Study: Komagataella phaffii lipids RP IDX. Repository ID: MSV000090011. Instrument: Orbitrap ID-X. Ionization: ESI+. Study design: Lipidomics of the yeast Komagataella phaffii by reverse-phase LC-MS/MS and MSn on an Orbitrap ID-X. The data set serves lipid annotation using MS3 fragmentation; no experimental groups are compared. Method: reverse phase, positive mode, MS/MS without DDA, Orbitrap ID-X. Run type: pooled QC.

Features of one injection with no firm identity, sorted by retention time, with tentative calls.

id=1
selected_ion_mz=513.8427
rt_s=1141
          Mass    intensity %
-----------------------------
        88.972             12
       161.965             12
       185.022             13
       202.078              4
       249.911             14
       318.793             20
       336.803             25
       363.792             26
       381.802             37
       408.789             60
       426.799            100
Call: Likely inorganic or metal-containing ion.

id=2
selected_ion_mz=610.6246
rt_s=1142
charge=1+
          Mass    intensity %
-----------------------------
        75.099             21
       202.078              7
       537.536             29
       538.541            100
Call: Likely inorganic or metal-containing ion. A better scan would help confirm this.

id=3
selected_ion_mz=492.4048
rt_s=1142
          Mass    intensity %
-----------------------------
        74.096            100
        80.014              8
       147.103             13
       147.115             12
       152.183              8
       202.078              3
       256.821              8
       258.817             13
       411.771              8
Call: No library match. Tentative formulas, best first: C30H54NO4+, score 0.34. Small ions: 74.096 C4H12N+.

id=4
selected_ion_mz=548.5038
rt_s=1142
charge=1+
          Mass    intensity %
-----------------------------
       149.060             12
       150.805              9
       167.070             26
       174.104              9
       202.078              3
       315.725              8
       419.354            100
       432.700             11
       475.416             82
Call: The ion is C35H66NO3+.

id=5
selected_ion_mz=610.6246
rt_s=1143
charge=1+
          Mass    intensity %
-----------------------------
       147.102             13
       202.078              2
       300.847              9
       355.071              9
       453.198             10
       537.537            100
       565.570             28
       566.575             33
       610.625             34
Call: Likely inorganic or metal-containing ion.

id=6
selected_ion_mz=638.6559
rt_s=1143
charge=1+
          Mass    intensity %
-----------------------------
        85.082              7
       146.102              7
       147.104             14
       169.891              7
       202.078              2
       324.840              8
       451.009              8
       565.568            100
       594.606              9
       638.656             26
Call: Likely inorganic or metal-containing ion.

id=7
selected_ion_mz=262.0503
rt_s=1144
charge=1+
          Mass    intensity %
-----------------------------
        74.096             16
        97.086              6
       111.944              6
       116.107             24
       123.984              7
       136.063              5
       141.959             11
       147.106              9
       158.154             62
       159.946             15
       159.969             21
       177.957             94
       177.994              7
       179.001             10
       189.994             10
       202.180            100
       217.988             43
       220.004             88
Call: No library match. No formula scored well. Mass differences fit C3H6 to 220.004.

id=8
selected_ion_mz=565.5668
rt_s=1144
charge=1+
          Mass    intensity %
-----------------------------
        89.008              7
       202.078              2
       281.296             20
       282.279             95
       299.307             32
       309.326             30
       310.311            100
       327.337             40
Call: The ion is C36H73N2O2+.
Fragment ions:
- m/z 281.296 C18H37N2+
- m/z 282.279 C18H36NO+
- m/z 309.326 C20H41N2+
- m/z 327.337 C20H43N2O+

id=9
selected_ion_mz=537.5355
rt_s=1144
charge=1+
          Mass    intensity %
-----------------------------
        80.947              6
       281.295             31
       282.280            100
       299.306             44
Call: Likely N-[2-(hexadecanoylamino)ethyl]hexadecanamide, CCCCCCCCCCCCCCCC(=O)NCCNC(=O)CCCCCCCCCCCCCCC or a close isomer (C34H68N2O2, [M+H]+).
Possible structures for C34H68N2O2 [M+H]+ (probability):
- 0.73 N-[2-(hexadecanoylamino)ethyl]hexadecanamide, CCCCCCCCCCCCCCCC(=O)NCCNC(=O)CCCCCCCCCCCCCCC
- 0.04 2-hexyl-N-[2-(2-hexyldecanoylamino)ethyl]decanamide, CCCCCCCCC(CCCCCC)C(=O)NCCNC(=O)C(CCCCCC)CCCCCCCC
- 0.23 other
Fragment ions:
- m/z 281.295 C18H37N2+
- m/z 282.280 C18H36NO+

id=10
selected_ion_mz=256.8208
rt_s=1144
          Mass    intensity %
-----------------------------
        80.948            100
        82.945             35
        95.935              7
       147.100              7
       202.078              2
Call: Likely inorganic or metal-containing ion.

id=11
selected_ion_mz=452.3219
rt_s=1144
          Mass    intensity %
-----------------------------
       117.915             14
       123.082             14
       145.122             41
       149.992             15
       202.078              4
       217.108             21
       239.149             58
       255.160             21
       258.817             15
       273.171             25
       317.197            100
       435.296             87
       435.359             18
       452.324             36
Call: Tentative composition C22H46NO8+.

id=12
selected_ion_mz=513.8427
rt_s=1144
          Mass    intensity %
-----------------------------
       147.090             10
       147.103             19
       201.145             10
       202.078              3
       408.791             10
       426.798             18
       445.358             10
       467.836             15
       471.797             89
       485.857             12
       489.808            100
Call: Likely inorganic or metal-containing ion.

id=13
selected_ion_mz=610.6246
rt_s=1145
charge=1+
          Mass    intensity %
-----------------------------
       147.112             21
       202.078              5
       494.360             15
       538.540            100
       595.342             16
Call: Likely inorganic or metal-containing ion. A better scan would help confirm this.

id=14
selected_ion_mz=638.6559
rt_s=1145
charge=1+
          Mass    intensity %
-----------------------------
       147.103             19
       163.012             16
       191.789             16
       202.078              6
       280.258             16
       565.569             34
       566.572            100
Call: Likely inorganic or metal-containing ion.

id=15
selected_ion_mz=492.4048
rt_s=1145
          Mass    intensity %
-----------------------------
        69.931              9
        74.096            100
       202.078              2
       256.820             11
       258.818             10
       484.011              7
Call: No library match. Tentative formulas, best first: C30H54NO4+, score 0.49. Small ions: 74.096 C4H12N+.

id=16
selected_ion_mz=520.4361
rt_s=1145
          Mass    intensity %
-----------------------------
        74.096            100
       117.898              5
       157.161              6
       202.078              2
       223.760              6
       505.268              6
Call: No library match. Tentative formulas, best first: C32H58NO4+, score 0.52. Top candidate: [M+H]+ of C32H57NO4. Small ions: 74.096 C4H12N+.
